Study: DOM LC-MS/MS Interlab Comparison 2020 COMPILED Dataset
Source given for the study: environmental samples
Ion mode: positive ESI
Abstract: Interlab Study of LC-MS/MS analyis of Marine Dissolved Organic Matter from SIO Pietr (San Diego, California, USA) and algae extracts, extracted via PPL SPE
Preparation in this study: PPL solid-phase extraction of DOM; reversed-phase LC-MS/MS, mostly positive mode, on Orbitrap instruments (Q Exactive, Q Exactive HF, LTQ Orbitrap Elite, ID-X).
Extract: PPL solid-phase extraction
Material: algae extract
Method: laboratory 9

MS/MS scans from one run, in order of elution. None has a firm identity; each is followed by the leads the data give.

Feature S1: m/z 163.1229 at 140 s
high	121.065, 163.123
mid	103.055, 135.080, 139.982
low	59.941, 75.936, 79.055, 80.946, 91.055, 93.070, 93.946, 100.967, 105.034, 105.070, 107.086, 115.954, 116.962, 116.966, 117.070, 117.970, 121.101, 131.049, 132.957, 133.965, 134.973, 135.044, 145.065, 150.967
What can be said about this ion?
Tentative composition C10H15N2+. This ion alone may not settle the call.

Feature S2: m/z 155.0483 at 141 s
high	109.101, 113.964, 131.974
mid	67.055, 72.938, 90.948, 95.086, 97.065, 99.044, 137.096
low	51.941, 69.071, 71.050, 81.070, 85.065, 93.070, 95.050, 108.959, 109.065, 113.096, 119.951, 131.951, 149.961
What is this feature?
Not annotated.

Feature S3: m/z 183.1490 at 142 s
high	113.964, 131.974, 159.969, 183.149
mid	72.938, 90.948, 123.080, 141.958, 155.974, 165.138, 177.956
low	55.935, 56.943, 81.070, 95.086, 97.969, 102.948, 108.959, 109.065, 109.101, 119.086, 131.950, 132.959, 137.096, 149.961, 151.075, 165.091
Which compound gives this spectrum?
Tentative composition C10H19N2O+. Much of the strong signal is not assigned to this ion.

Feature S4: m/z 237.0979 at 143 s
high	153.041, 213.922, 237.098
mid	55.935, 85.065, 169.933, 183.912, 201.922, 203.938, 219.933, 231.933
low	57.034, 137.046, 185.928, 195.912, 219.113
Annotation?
Fragments with one fitting formula: 137.046 C5H5N4O+, 85.065 C5H9O+.

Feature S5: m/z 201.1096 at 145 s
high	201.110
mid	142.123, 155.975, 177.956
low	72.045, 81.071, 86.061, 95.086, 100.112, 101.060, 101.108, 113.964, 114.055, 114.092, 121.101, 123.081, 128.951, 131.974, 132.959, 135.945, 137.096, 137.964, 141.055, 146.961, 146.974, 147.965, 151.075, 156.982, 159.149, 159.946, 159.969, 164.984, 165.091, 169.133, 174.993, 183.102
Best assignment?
Ion formula C8H18NaO4+; adduct and structure open. This ion alone may not settle the call.

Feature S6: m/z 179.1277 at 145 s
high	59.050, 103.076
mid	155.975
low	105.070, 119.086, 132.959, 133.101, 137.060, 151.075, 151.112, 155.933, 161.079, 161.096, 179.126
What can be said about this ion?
Ion C8H19O4+, likely [M+H]+ of C8H18O4; structure open. This scan alone may not settle the call. Estimated probability 0.92.
Candidates for C8H18O4 [M+H]+, with the chance of each: 2-(2-(2-ethoxyethoxy)ethoxy)ethanol, COCCOCCOCCOC (0.12); not listed (0.88)
Assigned peaks: 59.050 C3H7O+; 103.076 C5H11O2+ (C3H8O2 lost)

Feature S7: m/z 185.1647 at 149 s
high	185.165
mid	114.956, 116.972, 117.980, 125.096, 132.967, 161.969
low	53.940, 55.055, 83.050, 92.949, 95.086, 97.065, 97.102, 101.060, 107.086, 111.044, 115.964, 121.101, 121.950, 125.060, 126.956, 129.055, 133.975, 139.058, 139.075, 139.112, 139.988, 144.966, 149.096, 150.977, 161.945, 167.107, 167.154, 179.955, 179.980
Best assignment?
Tentative composition C10H21N2O+. This ion alone may not settle the call.

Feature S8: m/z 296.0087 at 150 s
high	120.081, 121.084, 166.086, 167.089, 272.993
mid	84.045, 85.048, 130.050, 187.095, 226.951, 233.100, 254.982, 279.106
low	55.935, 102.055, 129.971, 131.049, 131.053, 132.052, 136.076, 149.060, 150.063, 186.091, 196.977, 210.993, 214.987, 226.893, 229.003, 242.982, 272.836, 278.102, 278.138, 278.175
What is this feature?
Fragments with one fitting formula: 130.050 C5H8NO3+, 84.045 C4H6NO+. Possible markers: 84.045 (glutamate or glutamine fragment).

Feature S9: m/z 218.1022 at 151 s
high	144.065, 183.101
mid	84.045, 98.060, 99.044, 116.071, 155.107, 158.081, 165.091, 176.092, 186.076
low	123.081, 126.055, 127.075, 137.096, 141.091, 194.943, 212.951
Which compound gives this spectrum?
[M+H]+ of C9H15NO5; a weak lead is 2-(butanoylamino)pentanedioic acid, CCCC(=O)NC(CCC(=O)O)C(=O)O or something close to it. Likely class: Carboxylic acids and derivatives. Estimated probability 0.61.
Candidates for C9H15NO5 [M+H]+, with the chance of each: dimethyl (2S)-2-acetamidopentanedioate, COC(=O)CCC(NC(C)=O)C(=O)OC (0.30); 2-(butanoylamino)pentanedioic acid, CCCC(=O)NC(CCC(=O)O)C(=O)O (0.16); not listed (0.54)
Assigned peaks: 84.045 C4H6NO+; 98.060 C5H8NO+; 99.044 C5H7O2+; 116.071 C5H10NO2+; 127.075 C7H11O2+ (C2H5NO3 lost); 144.065 C6H10NO3+ (C3H6O2 lost); 158.081 C7H12NO3+ (C2H4O2 lost); 176.092 C7H14NO4+ (C2H2O lost); 186.076 C8H12NO4+ (CH4O lost)

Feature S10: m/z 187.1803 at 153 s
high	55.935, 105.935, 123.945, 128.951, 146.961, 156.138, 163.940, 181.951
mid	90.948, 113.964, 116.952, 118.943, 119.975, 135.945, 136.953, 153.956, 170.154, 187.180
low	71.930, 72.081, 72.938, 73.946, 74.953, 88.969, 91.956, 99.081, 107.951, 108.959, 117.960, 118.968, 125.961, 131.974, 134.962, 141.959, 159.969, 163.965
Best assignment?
Ion C10H23N2O+, likely [M+H]+ of C10H22N2O; structure open. Much of the strong signal is not assigned to this ion.

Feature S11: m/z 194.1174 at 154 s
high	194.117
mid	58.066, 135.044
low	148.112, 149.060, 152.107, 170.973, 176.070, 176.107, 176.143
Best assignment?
Ion C11H16NO2+, likely [M]+ of C11H16NO2; structure open. Estimated probability 0.86.
Candidates for C11H16NO2 [M]+, with the chance of each: (4-carboxyphenyl)methyl-trimethylazanium, C[N+](C)(C)Cc1ccc(C(=O)O)cc1 (0.52); (3-carboxyphenyl)methyl-trimethylazanium, C[N+](C)(C)Cc1cccc(C(=O)O)c1 (0.06); not listed (0.42)
Assigned peaks: 58.066 C3H8N+; 135.044 C8H7O2+ (C3H9N lost); 194.117 precursor

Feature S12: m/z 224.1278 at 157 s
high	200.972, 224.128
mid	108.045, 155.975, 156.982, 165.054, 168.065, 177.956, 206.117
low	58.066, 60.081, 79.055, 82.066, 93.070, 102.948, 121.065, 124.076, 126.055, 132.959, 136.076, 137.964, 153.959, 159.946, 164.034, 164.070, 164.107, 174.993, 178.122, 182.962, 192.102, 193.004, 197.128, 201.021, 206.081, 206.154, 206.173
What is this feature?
Ion formula C12H18NO3+; adduct and structure open. This scan alone may not settle the call.

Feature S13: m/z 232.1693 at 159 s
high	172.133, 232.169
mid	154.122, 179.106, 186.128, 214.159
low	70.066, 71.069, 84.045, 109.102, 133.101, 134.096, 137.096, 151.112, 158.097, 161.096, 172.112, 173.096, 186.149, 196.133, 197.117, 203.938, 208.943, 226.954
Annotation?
Ion formula C15H22NO+; adduct and structure open.

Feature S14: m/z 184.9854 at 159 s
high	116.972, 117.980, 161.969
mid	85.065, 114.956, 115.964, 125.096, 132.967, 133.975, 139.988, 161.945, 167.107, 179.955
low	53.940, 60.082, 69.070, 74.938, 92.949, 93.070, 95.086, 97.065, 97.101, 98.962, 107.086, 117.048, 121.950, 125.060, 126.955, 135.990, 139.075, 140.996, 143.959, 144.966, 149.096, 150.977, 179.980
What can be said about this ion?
Likely inorganic or metal-containing ion. Estimated probability 0.80.

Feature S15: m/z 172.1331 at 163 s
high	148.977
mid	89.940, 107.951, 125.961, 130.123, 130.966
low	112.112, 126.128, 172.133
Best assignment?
Ion formula C9H18NO2+; adduct and structure open. Much of the strong signal is not assigned to this ion.

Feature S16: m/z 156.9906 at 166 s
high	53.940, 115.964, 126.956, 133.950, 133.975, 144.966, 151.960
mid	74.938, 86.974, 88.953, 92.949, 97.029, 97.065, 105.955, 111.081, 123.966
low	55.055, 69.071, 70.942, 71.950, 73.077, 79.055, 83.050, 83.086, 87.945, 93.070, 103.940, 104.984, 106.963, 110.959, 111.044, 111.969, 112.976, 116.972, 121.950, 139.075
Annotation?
Likely inorganic or metal-containing ion. Estimated probability 0.80.
